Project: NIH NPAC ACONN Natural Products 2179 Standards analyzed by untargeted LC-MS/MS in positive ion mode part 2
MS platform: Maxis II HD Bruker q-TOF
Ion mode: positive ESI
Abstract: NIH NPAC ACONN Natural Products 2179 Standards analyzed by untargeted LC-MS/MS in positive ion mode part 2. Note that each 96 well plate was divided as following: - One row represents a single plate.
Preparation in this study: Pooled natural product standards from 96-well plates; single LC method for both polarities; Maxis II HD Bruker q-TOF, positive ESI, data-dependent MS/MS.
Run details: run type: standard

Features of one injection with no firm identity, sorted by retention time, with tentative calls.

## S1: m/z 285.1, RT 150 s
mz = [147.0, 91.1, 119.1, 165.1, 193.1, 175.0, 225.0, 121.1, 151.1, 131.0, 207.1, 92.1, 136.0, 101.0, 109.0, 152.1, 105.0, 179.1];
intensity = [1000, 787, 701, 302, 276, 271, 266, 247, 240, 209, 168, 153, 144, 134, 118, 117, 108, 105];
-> Ion formula probably C13H17O7+. Estimated probability 0.52.

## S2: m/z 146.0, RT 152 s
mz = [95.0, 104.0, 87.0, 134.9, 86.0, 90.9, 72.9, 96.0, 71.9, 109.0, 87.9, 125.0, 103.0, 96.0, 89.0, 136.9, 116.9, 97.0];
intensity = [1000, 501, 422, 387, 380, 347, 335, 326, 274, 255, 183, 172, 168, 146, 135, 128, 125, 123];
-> Likely inorganic or metal-containing ion. A better scan would help confirm this. Estimated probability 0.75.

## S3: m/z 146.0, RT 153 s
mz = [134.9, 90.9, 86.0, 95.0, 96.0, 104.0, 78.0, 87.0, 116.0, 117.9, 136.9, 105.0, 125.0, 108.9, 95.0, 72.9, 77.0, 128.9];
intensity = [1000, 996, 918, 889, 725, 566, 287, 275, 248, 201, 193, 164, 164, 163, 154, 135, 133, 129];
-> Likely inorganic or metal-containing ion. A better scan would help confirm this. Estimated probability 0.69.

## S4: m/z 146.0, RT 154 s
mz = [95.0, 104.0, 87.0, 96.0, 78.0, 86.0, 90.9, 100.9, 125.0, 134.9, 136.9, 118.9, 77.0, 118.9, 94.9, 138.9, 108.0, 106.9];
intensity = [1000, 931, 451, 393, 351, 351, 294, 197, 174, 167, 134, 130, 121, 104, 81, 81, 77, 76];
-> Likely inorganic or metal-containing ion. A better scan would help confirm this. Estimated probability 0.62.

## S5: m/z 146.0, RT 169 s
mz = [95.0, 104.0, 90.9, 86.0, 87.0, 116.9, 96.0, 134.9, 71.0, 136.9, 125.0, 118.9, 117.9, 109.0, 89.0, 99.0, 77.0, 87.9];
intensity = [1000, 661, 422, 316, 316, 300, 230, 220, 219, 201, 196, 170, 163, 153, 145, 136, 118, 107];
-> Likely inorganic or metal-containing ion. A better scan would help confirm this. Estimated probability 0.74.

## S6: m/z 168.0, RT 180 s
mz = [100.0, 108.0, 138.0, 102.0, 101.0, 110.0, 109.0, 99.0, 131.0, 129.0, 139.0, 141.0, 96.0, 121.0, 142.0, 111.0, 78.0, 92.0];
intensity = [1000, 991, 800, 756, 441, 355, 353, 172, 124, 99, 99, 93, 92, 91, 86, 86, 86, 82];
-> Likely magnesium adduct ion: MgC5H8N2OS+. Estimated probability 0.67.

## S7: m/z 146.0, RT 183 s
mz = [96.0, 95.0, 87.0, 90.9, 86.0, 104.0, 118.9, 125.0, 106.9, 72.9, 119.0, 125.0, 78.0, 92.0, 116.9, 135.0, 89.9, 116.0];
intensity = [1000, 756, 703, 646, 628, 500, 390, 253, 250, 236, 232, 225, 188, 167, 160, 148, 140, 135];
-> Likely inorganic or metal-containing ion. A better scan would help confirm this. Estimated probability 0.71.

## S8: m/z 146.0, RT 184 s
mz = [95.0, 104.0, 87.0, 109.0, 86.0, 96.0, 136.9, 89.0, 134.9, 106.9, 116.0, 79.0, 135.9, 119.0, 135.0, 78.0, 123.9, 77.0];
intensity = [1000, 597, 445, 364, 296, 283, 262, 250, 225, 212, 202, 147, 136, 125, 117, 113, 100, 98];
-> Likely inorganic or metal-containing ion. A better scan would help confirm this. Estimated probability 0.73.

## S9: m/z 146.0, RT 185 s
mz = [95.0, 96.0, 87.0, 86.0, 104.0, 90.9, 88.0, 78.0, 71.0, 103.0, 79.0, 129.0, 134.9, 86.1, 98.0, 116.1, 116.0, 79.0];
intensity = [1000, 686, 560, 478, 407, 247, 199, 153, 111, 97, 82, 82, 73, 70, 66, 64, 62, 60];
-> Likely inorganic or metal-containing ion. A better scan would help confirm this. Estimated probability 0.69.

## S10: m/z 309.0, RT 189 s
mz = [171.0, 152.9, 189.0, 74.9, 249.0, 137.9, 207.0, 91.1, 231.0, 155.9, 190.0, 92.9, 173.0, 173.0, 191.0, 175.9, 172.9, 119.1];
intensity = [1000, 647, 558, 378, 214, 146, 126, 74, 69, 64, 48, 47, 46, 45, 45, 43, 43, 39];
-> Likely inorganic or metal-containing ion. Estimated probability 0.80.

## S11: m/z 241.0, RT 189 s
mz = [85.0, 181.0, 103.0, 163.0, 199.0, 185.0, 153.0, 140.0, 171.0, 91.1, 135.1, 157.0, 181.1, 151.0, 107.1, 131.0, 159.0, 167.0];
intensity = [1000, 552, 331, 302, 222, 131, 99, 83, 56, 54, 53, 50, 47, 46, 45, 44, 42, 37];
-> Likely inorganic or metal-containing ion. Estimated probability 0.80.

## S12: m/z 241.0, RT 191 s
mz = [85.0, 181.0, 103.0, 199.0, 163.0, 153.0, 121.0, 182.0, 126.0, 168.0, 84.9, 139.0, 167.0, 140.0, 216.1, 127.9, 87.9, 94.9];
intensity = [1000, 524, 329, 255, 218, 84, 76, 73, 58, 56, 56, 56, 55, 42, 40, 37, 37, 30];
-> Likely inorganic or metal-containing ion. Estimated probability 0.80.

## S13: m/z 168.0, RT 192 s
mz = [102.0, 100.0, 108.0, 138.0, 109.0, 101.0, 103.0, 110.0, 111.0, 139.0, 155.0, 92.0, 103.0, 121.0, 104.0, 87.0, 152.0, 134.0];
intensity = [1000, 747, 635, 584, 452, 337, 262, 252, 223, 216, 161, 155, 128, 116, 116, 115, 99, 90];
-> Likely magnesium adduct ion: MgC5H8N2OS+. Estimated probability 0.67.

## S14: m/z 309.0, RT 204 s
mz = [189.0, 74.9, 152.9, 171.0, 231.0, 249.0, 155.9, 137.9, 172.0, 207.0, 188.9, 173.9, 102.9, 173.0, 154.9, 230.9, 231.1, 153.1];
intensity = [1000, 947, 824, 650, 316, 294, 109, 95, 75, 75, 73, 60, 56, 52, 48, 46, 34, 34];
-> Likely inorganic or metal-containing ion. Estimated probability 0.80.

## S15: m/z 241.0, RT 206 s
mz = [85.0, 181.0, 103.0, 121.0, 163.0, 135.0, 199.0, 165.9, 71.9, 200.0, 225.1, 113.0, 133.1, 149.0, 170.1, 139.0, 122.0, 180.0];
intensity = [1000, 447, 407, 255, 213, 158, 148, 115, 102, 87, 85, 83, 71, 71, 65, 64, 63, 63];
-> Likely inorganic or metal-containing ion. Estimated probability 0.80.

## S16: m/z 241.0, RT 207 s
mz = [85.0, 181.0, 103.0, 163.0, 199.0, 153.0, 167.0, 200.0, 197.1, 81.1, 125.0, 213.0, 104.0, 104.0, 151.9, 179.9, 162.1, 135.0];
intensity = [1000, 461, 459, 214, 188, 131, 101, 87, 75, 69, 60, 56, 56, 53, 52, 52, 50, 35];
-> Likely inorganic or metal-containing ion. A better scan would help confirm this. Estimated probability 0.74.

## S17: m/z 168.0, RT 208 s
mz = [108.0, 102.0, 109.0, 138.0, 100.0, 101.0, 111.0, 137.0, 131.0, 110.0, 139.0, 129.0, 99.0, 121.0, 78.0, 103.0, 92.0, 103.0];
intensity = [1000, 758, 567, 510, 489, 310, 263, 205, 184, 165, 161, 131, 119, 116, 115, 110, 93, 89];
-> Likely magnesium adduct ion: MgC5H8N2OS+. Estimated probability 0.67.

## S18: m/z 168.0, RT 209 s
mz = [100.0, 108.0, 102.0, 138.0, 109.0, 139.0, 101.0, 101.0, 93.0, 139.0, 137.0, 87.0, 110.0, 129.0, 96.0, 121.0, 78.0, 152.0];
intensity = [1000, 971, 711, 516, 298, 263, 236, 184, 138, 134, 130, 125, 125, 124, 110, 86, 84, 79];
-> Likely calcium adduct ion: CaC5H8N2O2+. Estimated probability 0.63.

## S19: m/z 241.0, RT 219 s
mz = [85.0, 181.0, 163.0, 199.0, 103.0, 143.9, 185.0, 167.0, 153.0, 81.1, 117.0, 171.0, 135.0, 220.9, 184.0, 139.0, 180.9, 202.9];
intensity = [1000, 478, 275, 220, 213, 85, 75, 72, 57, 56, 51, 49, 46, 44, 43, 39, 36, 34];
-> Likely inorganic or metal-containing ion. Estimated probability 0.80.

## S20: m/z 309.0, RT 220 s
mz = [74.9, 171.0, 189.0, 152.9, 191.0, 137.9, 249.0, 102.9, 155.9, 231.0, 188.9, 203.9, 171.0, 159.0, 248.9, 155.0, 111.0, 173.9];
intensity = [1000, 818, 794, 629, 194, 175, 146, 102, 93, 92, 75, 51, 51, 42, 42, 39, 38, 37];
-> Likely inorganic or metal-containing ion. Estimated probability 0.80.

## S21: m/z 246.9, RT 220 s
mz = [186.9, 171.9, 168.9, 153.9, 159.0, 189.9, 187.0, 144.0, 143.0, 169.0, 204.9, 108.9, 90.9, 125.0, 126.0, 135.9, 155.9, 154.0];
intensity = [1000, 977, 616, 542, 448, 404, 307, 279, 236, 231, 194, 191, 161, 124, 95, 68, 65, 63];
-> Likely inorganic or metal-containing ion. A better scan would help confirm this. Estimated probability 0.69.

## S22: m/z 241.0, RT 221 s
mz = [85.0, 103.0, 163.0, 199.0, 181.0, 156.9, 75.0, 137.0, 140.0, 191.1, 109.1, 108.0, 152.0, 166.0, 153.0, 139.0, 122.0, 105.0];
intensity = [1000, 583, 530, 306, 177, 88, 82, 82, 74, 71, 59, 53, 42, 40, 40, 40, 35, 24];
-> Likely inorganic or metal-containing ion. Estimated probability 0.80.

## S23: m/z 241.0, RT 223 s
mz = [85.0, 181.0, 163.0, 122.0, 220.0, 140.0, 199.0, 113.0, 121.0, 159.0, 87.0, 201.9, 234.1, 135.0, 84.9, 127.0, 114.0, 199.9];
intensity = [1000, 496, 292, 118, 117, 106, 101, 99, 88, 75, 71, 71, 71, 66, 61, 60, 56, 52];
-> Likely inorganic or metal-containing ion. A better scan would help confirm this. Estimated probability 0.60.

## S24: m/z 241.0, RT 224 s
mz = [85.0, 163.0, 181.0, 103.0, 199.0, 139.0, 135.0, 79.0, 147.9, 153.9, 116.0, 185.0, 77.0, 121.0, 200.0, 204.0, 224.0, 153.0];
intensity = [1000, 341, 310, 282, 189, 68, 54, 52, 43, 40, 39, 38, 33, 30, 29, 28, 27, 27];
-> Likely inorganic or metal-containing ion. Estimated probability 0.80.

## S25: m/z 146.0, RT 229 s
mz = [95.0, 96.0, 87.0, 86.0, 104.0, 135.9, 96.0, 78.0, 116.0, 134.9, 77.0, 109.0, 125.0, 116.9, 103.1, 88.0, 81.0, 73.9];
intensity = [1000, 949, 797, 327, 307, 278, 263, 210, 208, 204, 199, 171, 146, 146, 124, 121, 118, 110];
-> Likely inorganic or metal-containing ion. A better scan would help confirm this. Estimated probability 0.63.
